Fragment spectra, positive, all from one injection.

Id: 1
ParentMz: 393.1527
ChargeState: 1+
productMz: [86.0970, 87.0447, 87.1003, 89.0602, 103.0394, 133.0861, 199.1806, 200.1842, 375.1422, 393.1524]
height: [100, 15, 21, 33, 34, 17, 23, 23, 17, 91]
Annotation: Losses from the precursor: H2O to 375.1422. By mass alone: 133.0861 C6H13O3+, 103.0394 C4H7O3+, 89.0602 C4H9O2+, 87.0447 C4H7O2+, 86.0970 C5H12N+. Candidate ion formulas, none certain: C14H26N4O7P+, score 0.21. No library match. tR 5.1 min.

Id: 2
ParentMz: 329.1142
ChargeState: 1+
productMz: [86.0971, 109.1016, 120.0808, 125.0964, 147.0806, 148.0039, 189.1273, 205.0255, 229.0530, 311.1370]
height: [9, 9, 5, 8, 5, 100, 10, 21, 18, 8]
assignment: ["C5H12N+", "C8H13+", "C8H10N+", "C8H13O+", "C10H11O+ (loss of C2H11N2NaO4S)", null, null, "C4H10N2NaO4S+ (loss of C8H12O)", "C10H13O4S+ (loss of C2H9N2NaO)", null]
Annotation: Best ion formula, uncertain: C12H22N2NaO5S+. (p = 0.70). tR 5.1 min.
Possible structures for C12H22N2O5S [M+Na]+ (probability): CCCCCC=CC(=O)NCC(=O)NCCS(=O)(=O)O (in silico), p=0.18; not listed, p=0.82

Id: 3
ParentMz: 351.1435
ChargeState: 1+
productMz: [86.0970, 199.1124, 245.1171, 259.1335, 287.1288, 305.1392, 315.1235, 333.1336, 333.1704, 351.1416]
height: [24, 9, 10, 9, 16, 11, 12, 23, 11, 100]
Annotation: Losses from the precursor: H2O to 333.1336, 2 H2O to 315.1235, CH2O2 to 305.1392, CH2O2 + H2O to 287.1288. By mass alone: 86.0970 C5H12N+. No formula scored well. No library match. tR 5.2 min.

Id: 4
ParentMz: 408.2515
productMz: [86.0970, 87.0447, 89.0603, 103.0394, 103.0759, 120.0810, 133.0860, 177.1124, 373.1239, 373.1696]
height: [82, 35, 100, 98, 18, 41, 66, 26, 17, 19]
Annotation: By mass alone: 133.0860 C6H13O3+, 120.0810 C8H10N+, 103.0759 C5H11O2+, 103.0394 C4H7O3+, 89.0603 C4H9O2+, 87.0447 C4H7O2+, 86.0970 C5H12N+. Candidate ion formulas, none certain: C19H39NO6P+, score 0.08. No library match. tR 5.2 min.

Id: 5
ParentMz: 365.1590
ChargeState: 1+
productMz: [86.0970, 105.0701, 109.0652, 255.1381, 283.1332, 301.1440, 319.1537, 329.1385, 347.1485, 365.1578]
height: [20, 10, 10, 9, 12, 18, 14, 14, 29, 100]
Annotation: Losses from the precursor: H2O to 347.1485, 2 H2O to 329.1385, CH2O2 to 319.1537, CH2O2 + H2O to 301.1440. By mass alone: 109.0652 C7H9O+, 105.0701 C8H9+, 86.0970 C5H12N+. No formula scored well. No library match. tR 5.2 min.

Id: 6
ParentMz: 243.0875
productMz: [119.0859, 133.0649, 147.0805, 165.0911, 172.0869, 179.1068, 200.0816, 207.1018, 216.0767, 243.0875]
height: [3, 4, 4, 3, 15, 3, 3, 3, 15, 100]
assignment: ["C9H11+ (loss of C3N4O2)", "C9H9O+ (loss of C3H2N4O)", "C10H11O+ (loss of C2N4O)", null, "C10H10N3+ (loss of C2HNO2)", null, "C11H10N3O+ (loss of HNCO)", null, "C11H10N3O2+ (loss of HCN)", "C12H11N4O2+ precursor"]
Annotation: [M+H]+ of C12H10N4O2; best candidate, uncertain: lumichrome, Cc1cc2nc3[nH]c(=O)[nH]c(=O)c3nc2cc1C. (p = 0.61). tR 5.3 min.
Possible structures for C12H10N4O2 [M+H]+ (probability): lumichrome, Cc1cc2nc3[nH]c(=O)[nH]c(=O)c3nc2cc1C, p=0.61; not listed, p=0.39

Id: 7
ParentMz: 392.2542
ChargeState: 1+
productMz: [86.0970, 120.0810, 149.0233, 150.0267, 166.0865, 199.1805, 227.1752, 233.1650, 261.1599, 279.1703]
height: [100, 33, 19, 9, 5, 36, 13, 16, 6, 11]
assignment: ["C5H12N+", "C8H10N+", "C8H5O3+", null, "C9H12NO2+", "C11H23N2O+ (loss of C10H11NO3)", "C12H23N2O2+ (loss of C9H11NO2)", "C14H21N2O+ (loss of C7H13NO3)", "C15H21N2O2+ (loss of C6H13NO2)", "C15H23N2O3+ (loss of C6H11NO)"]
Annotation: Tentatively Leu-Leu-Phe, CC(C)CC(N)C(=O)NC(CC(C)C)C(=O)NC(Cc1ccccc1)C(=O)O or a related isomer (C21H33N3O4, [M+H]+). Likely class: Polypeptides. (p = 0.52). tR 5.3 min.
Possible structures for C21H33N3O4 [M+H]+ (probability): Leu-Leu-Phe, CC(C)CC(N)C(=O)NC(CC(C)C)C(=O)NC(Cc1ccccc1)C(=O)O, p=0.21; Ile-Leu-Phe, CCC(C)C(N)C(=O)NC(CC(C)C)C(=O)NC(Cc1ccccc1)C(=O)O, p=0.05; Leu-Ile-Phe, CCC(C)C(NC(=O)C(N)CC(C)C)C(=O)NC(Cc1ccccc1)C(=O)O, p=0.05; Ile-Ile-Phe, CCC(C)C(N)C(=O)NC(C(=O)NC(Cc1ccccc1)C(=O)O)C(C)CC, p=0.04; not listed, p=0.65

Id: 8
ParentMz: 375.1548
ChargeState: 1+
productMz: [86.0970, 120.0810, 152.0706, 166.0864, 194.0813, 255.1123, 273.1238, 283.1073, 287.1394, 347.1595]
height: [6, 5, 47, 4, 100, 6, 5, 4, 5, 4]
assignment: ["C5H12N+", "C8H10N+", "C8H10NO2+", "C9H12NO2+", "C10H12NO3+ (loss of C9H11NO3)", "C15H15N2O2+ (loss of C4H8O4)", "C15H17N2O3+ (loss of C4H6O3)", "C16H15N2O3+ (loss of C3H8O3)", "C16H19N2O3+ (loss of C3H4O3)", "C18H23N2O5+ (loss of CO)"]
Annotation: C19H23N2O6+; most likely C19H22N2O6 as [M+H]+. No structure assigned. (p = 0.78). tR 5.4 min.
Possible structures for C19H22N2O6 [M+H]+ (probability): Cc1c(C=O)[nH]c(Cc2[nH]c(C=O)c(C)c2CCC(=O)O)c1CCC(=O)O, p=0.46; Cc1c(Cc2[nH]c(C=O)c(CCC(=O)O)c2C)[nH]c(C=O)c1CCC(=O)O (in silico), p=0.03; not listed, p=0.51

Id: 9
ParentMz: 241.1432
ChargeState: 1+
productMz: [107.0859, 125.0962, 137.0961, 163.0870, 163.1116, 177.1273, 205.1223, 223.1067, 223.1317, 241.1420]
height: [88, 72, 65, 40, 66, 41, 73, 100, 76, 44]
assignment: ["C8H11+ (loss of C5H10O4)", "C8H13O+ (loss of C5H8O3)", "C9H13O+ (loss of C4H8O3)", null, "C11H15O+ (loss of C2H6O3)", "C12H17O+ (loss of CH2O2 + H2O)", "C13H17O2+ (loss of 2 H2O)", null, null, "C13H21O4+ precursor"]
Annotation: C13H21O4+; most likely C13H20O4 as [M+H]+. No structure assigned. (p = 0.78). tR 5.4 min.

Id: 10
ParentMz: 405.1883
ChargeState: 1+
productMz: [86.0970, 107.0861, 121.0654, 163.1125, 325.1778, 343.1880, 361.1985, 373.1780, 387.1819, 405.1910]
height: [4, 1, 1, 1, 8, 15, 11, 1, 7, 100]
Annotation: Losses from the precursor: CO2 to 361.1985. By mass alone: 163.1125 C11H15O+, 121.0654 C8H9O+, 107.0861 C8H11+, 86.0970 C5H12N+. No formula scored well. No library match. tR 5.4 min.

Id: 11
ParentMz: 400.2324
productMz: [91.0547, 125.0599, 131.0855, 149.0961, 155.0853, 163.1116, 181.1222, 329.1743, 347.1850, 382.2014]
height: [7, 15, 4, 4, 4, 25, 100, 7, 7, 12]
assignment: ["C7H7+", "C7H9O2+", null, null, "C12H11+", "C11H15O+", "C11H17O2+", "C20H25O4+ (loss of H9NO3)", "C20H27O5+ (loss of 2 H2O + NH3)", null]
Annotation: C20H34NO7+; most likely C20H30O7 as [M+NH4]+. No structure assigned. (p = 0.82). tR 5.4 min.

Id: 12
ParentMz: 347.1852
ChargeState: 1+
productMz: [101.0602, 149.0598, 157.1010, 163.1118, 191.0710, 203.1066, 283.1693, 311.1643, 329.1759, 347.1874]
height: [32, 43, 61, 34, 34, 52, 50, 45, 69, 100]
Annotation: Losses from the precursor: H2O to 329.1759, 2 H2O to 311.1643, CH2O2 + H2O to 283.1693. By mass alone: 163.1118 C11H15O+, 157.1010 C12H13+, 101.0602 C5H9O2+. No formula scored well. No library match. tR 5.5 min.

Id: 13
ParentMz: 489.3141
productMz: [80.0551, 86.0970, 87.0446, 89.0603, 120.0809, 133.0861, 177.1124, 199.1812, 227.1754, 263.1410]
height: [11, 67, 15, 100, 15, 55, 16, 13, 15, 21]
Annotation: By mass alone: 133.0861 C6H13O3+, 120.0809 C8H10N+, 89.0603 C4H9O2+, 87.0446 C4H7O2+, 86.0970 C5H12N+. No formula scored well. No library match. tR 5.5 min.

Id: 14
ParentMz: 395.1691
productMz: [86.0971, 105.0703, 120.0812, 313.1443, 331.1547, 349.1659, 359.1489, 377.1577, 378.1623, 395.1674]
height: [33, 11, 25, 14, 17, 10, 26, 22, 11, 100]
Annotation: Losses from the precursor: 2 H2O to 359.1489, CH2O2 + H2O to 331.1547. By mass alone: 120.0812 C8H10N+, 105.0703 C8H9+, 86.0971 C5H12N+. Candidate ion formulas, none certain: C19H24N4NaO4+, score 0.11. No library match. tR 5.5 min.

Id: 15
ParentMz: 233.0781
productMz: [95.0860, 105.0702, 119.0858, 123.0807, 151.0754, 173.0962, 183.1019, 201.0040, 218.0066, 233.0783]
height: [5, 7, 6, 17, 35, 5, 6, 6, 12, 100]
assignment: ["C7H11+ (loss of C4H3NaO4)", "C8H9+ (loss of C3H5NaO4)", "C9H11+ (loss of C2H3NaO4)", "C8H11O+ (loss of C3H3NaO3)", "C9H11O2+ (loss of C2H3NaO2)", null, null, null, null, "C11H14NaO4+ precursor"]
Annotation: Best ion formula, uncertain: C11H14NaO4+. (p = 0.50). tR 5.6 min.

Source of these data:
Source given for the study: environmental samples
Acquired on: Q Exactive
Material: seawater dissolved organic matter
Extract: PPL solid-phase extraction
Project: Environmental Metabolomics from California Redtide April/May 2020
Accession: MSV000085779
